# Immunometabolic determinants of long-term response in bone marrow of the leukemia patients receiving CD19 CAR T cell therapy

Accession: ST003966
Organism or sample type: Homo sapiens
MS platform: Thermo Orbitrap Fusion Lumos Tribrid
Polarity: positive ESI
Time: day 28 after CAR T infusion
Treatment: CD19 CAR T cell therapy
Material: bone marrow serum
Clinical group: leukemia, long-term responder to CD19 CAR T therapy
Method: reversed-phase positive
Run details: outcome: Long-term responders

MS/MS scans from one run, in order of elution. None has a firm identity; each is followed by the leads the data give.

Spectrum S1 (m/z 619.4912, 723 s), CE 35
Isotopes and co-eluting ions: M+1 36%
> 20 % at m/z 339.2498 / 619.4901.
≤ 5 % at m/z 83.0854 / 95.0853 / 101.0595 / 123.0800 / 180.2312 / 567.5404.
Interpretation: Ion formula probably C36H68NaO6+. This scan alone may not settle the call. Estimated probability 0.90.
Assigned peaks: 619.4901: C36H68NaO6+ (precursor) | 339.2498: C18H36NaO4+ | 123.0800: C8H11O+

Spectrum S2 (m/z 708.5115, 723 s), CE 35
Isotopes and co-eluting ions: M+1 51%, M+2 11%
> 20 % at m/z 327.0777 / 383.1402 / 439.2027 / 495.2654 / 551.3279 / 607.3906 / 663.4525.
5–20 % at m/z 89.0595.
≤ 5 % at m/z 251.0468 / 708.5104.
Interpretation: Candidate ion formulas, none certain: C44H71NO4P+, score 0.27. Precursor loses C2H7N to 663.4525.

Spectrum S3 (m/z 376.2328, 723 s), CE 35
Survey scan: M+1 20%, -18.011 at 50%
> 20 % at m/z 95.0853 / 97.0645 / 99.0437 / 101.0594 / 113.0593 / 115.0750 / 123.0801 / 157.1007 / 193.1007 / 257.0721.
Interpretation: Ion C18H34NO7+, likely [M+NH4]+ of C18H30O7; structure open. Estimated probability 0.76.
Assigned peaks: 193.1007: C15H13+ | 157.1007: C12H13+ | 123.0801: C8H11O+ | 115.0750: C6H11O2+ | 113.0593: C6H9O2+ | 101.0594: C5H9O2+ | 99.0437: C5H7O2+ | 97.0645: C6H9O+ | 95.0853: C7H11+

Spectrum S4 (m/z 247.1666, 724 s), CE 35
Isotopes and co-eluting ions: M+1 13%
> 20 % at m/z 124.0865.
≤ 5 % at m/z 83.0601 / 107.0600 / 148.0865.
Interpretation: Ion formula probably C12H19N6+. Estimated probability 0.74.
Assigned peaks: 124.0865: C6H10N3+

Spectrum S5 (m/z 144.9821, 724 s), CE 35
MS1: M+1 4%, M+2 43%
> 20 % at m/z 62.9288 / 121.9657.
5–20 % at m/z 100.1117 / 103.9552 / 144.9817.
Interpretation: Reads as inorganic or metal-containing ion. Estimated probability 0.80.

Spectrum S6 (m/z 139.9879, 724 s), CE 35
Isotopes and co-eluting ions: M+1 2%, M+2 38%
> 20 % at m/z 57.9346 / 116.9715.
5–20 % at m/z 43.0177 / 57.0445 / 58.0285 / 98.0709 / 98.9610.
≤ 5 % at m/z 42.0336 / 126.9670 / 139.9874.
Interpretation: Reads as inorganic or metal-containing ion. Estimated probability 0.80.

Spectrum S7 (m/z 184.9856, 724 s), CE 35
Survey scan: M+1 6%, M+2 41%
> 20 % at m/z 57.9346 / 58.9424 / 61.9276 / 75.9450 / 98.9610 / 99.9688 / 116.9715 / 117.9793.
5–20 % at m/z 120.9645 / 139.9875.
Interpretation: Reads as inorganic or metal-containing ion. Estimated probability 0.80.

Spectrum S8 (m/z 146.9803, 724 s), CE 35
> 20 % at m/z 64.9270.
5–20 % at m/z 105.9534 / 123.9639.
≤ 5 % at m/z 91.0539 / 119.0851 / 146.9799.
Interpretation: Reads as inorganic or metal-containing ion. Estimated probability 0.80.

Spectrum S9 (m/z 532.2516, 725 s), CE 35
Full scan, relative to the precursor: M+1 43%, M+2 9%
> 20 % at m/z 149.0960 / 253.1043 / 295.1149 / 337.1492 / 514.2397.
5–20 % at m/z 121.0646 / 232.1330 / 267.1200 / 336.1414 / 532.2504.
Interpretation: Candidate ion formulas, none certain: C26H39NNaO9+, score 0.79. If right, neutral C26H39NO9, [M+Na]+. Under C26H39NNaO9+: fragment formulas: 514.2397 C26H37NNaO8+, 337.1492 C14H25O9+, 336.1414 C15H23NNaO6+, 295.1149 C13H20NaO6+, 267.1200 C12H20NaO5+, 253.1043 C11H18NaO5+, 232.1330 C14H18NO2+, 149.0960 C10H13O+, 121.0646 C8H9O+. Precursor loses H2O to 514.2397.

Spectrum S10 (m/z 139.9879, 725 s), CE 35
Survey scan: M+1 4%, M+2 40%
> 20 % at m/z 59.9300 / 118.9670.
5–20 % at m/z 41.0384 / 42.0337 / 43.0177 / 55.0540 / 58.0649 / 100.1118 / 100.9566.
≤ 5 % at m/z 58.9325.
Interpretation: Reads as inorganic or metal-containing ion. Estimated probability 0.80.

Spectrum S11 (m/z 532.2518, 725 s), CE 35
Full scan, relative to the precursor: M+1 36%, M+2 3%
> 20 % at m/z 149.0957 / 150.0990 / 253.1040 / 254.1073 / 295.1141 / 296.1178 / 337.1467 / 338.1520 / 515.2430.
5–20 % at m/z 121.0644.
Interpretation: No confident match or formula.

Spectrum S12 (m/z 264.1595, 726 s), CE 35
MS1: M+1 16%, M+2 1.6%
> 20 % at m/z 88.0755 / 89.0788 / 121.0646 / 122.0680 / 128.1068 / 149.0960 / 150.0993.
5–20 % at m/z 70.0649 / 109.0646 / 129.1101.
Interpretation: Ion C15H22NO3+, likely [M+H]+ of C15H21NO3; structure open. Some main peaks are unassigned, so the spectrum may be mixed.

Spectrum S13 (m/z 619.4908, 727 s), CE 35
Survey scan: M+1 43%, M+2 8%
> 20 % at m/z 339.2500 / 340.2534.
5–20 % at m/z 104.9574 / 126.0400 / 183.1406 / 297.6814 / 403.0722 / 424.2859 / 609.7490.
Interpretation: Ion formula probably C36H68NaO6+. This scan alone may not settle the call. Estimated probability 0.90.
Assigned peaks: 339.2500: C18H36NaO4+

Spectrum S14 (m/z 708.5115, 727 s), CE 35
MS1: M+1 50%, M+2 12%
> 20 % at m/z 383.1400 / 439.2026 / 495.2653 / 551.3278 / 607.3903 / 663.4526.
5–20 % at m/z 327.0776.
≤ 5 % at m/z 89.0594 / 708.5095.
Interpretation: Candidate ion formulas, none certain: C44H71NO4P+, score 0.31. Precursor loses C2H7N to 663.4526.

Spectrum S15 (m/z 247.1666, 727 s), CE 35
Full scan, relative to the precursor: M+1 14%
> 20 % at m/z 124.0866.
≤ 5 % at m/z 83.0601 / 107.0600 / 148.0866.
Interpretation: Ion formula probably C12H19N6+. Estimated probability 0.74.
Assigned peaks: 124.0866: C6H10N3+

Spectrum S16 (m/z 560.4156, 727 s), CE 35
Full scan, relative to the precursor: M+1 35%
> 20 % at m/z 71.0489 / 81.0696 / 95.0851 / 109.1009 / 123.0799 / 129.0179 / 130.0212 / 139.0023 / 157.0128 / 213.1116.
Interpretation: Ion C30H58NO8+, likely [M+NH4]+ of C30H54O8; structure open. Class: Carboxylic acids and derivatives. This scan alone may not settle the call. Estimated probability 0.91.
Possible structures for C30H54O8 [M+NH4]+ (probability): CCCCCCCCOC(=O)CC(CC(=O)OCCCCCC)(OC(=O)CCC)C(=O)OCCCCCC (in silico), p=0.12 | CCCCCCCCOC(=O)C(CC(=O)OCCCCCC)(CC(=O)OCCCCCC)OC(=O)CCC (in silico), p=0.04 | none of these, p=0.84
Assigned peaks: 213.1116: C11H17O4+ | 157.0128: C6H5O5+ | 129.0179: C5H5O4+ | 123.0799: C8H11O+ | 109.1009: C8H13+ | 95.0851: C7H11+ | 81.0696: C6H9+ | 71.0489: C4H7O+

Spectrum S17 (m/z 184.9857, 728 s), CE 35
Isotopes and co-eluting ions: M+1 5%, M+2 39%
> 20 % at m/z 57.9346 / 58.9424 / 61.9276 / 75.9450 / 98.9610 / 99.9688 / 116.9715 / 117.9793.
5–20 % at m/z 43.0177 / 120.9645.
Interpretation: Reads as inorganic or metal-containing ion. Estimated probability 0.80.

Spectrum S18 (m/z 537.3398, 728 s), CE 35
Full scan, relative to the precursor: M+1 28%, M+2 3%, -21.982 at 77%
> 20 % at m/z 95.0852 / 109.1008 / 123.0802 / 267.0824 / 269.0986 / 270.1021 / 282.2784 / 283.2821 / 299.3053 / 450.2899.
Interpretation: Ion formula C28H50NaO8+; adduct and structure open. Another ion of the same compound would help confirm this.

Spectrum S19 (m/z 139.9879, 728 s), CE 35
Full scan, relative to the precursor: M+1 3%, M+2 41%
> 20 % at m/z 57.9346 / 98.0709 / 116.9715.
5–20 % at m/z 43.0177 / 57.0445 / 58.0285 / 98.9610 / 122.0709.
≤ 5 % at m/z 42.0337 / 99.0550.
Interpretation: Reads as inorganic or metal-containing ion. This scan alone may not settle the call. Estimated probability 0.78.

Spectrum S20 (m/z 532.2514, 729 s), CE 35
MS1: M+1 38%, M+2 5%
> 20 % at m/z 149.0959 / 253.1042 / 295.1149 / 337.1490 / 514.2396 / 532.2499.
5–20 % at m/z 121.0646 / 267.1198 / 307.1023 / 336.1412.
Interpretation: Candidate ion formulas, none certain: C26H39NNaO9+, score 0.82. If right, neutral C26H39NO9, [M+Na]+. Under C26H39NNaO9+: fragments: 514.2396 C26H37NNaO8+, 337.1490 C14H25O9+, 336.1412 C15H23NNaO6+, 307.1023 C12H19O9+, 295.1149 C13H20NaO6+, 267.1198 C12H20NaO5+, 253.1042 C11H18NaO5+, 149.0959 C10H13O+, 121.0646 C8H9O+. Precursor loses H2O to 514.2396.

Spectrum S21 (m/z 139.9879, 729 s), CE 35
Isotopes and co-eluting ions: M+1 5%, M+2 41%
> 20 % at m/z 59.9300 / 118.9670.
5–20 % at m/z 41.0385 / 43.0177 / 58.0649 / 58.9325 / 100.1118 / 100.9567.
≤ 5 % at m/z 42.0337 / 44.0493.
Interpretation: Reads as inorganic or metal-containing ion. Estimated probability 0.80.

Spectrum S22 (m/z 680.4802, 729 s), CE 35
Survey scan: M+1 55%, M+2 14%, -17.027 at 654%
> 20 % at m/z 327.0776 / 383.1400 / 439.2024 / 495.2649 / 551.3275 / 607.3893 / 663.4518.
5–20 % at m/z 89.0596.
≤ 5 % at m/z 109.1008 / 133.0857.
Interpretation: Likely Tris(2,4-di-tert-butylphenyl)phosphate, CC(C)(C)c1ccc(OP(=O)(Oc2ccc(C(C)(C)C)cc2C(C)(C)C)Oc2ccc(C(C)(C)C)cc2C(C)(C)C)c(C(C)(C)C)c1 (C42H63O4P, [M+NH4]+). Class: Organic phosphoric acids and derivatives. Estimated probability 0.73.
Possible structures for C42H63O4P [M+NH4]+ (probability): Tris(2,4-di-tert-butylphenyl)phosphate, CC(C)(C)c1ccc(OP(=O)(Oc2ccc(C(C)(C)C)cc2C(C)(C)C)Oc2ccc(C(C)(C)C)cc2C(C)(C)C)c(C(C)(C)C)c1, p=0.73 | none of these, p=0.27
Assigned peaks: 663.4518: C42H64O4P+ (loss of NH3) | 607.3893: C38H56O4P+ (loss of C4H11N) | 551.3275: C34H48O4P+ | 495.2649: C30H40O4P+ | 439.2024: C26H32O4P+ | 383.1400: C22H24O4P+ | 327.0776: C18H16O4P+

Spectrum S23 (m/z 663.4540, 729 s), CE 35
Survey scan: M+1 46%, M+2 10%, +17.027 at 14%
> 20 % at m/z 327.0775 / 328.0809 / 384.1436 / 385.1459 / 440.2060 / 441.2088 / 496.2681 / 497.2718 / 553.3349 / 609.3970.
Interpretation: Ion C42H64O4P+, likely [M+H]+ of C42H63O4P; structure open. Some main peaks are unassigned, so the spectrum may be mixed.

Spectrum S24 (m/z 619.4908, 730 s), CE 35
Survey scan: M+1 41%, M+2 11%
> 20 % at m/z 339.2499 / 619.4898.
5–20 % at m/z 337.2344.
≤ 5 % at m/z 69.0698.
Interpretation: Ion formula probably C36H68NaO6+. Estimated probability 0.56.
Assigned peaks: 619.4898: C36H68NaO6+ (precursor) | 339.2499: C18H36NaO4+ | 337.2344: C18H34NaO4+

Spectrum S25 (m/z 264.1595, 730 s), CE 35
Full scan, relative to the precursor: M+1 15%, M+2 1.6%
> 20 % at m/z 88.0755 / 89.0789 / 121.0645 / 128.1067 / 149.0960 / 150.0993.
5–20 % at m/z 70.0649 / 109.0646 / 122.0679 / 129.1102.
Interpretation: Ion C15H22NO3+, likely [M+H]+ of C15H21NO3; structure open. Estimated probability 0.96.
Possible structures for C15H21NO3 [M+H]+ (probability): 1-(4-methoxyphenyl)-2-methyl-2-morpholin-4-ylpropan-1-one, COc1ccc(C(=O)C(C)(C)N2CCOCC2)cc1, p=0.27 | 1-(3-methoxyphenyl)-2-methyl-2-morpholin-4-ylpropan-1-one, COc1cccc(C(=O)C(C)(C)N2CCOCC2)c1, p=0.05 | 2-(4-methoxyphenyl)-2-methyl-1-morpholin-4-ylpropan-1-one, COc1ccc(C(C)(C)C(=O)N2CCOCC2)cc1, p=0.04 | none of these, p=0.64
Assigned peaks: 149.0960: C10H13O+ | 128.1067: C7H14NO+ | 121.0645: C8H9O+ | 109.0646: C7H9O+ | 88.0755: C4H10NO+ | 70.0649: C4H8N+

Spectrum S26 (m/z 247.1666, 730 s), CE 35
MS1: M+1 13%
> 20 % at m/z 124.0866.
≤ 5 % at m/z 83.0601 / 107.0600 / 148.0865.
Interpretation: Ion formula probably C12H19N6+. Estimated probability 0.74.
Assigned peaks: 124.0866: C6H10N3+

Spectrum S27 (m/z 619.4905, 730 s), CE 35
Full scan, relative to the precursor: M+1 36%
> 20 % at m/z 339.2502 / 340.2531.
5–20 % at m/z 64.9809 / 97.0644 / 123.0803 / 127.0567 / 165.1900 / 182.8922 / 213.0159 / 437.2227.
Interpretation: Ion formula C36H68NaO6+; adduct and structure open. This scan alone may not settle the call. Estimated probability 0.91.
Assigned peaks: 339.2502: C18H36NaO4+ | 123.0803: C8H11O+ | 97.0644: C6H9O+

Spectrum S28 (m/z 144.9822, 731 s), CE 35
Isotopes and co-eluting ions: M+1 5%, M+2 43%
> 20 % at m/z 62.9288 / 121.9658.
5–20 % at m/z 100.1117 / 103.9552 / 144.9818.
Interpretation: Reads as inorganic or metal-containing ion. Estimated probability 0.80.

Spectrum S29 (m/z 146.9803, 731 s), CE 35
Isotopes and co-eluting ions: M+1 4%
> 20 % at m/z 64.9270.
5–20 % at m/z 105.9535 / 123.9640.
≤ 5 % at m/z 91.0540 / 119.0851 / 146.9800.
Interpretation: Reads as inorganic or metal-containing ion. Estimated probability 0.80.

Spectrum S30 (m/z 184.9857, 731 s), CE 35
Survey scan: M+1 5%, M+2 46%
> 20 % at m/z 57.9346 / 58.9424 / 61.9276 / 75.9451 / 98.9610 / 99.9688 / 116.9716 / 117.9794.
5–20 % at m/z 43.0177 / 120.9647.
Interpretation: Reads as inorganic or metal-containing ion. Estimated probability 0.80.

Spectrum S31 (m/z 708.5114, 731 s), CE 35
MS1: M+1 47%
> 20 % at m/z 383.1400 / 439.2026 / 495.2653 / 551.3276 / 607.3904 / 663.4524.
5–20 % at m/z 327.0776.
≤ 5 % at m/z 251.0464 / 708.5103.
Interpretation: Candidate ion formulas, none certain: C44H71NO4P+, score 0.37. Precursor loses C2H7N to 663.4524.

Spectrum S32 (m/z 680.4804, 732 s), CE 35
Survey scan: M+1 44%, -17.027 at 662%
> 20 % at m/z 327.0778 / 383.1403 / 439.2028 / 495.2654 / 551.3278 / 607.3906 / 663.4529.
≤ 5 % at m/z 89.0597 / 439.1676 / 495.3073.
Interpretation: Likely Tris(2,4-di-tert-butylphenyl)phosphate, CC(C)(C)c1ccc(OP(=O)(Oc2ccc(C(C)(C)C)cc2C(C)(C)C)Oc2ccc(C(C)(C)C)cc2C(C)(C)C)c(C(C)(C)C)c1 (C42H63O4P, [M+NH4]+). Class: Organic phosphoric acids and derivatives. Estimated probability 0.73.
Possible structures for C42H63O4P [M+NH4]+ (probability): Tris(2,4-di-tert-butylphenyl)phosphate, CC(C)(C)c1ccc(OP(=O)(Oc2ccc(C(C)(C)C)cc2C(C)(C)C)Oc2ccc(C(C)(C)C)cc2C(C)(C)C)c(C(C)(C)C)c1, p=0.73 | none of these, p=0.27
Assigned peaks: 663.4529: C42H64O4P+ (loss of NH3) | 607.3906: C38H56O4P+ (loss of C4H11N) | 551.3278: C34H48O4P+ | 495.2654: C30H40O4P+ | 439.2028: C26H32O4P+ | 383.1403: C22H24O4P+ | 327.0778: C18H16O4P+

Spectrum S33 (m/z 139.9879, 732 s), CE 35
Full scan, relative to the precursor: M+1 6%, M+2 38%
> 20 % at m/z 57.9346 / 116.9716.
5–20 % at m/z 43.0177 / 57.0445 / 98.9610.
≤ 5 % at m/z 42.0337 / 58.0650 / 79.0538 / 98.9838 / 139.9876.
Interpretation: Reads as inorganic or metal-containing ion. Estimated probability 0.80.

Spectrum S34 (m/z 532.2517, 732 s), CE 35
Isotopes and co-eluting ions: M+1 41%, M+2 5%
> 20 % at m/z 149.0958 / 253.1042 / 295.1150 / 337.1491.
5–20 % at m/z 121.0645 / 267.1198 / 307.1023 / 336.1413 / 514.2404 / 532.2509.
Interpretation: Candidate ion formulas, none certain: C26H39NNaO9+, score 0.77. If right, neutral C26H39NO9, [M+Na]+. Under C26H39NNaO9+: peaks explained: 514.2404 C26H37NNaO8+, 337.1491 C14H25O9+, 336.1413 C15H23NNaO6+, 307.1023 C12H19O9+, 295.1150 C13H20NaO6+, 267.1198 C12H20NaO5+, 253.1042 C11H18NaO5+, 149.0958 C10H13O+, 121.0645 C8H9O+. Precursor loses H2O to 514.2404.
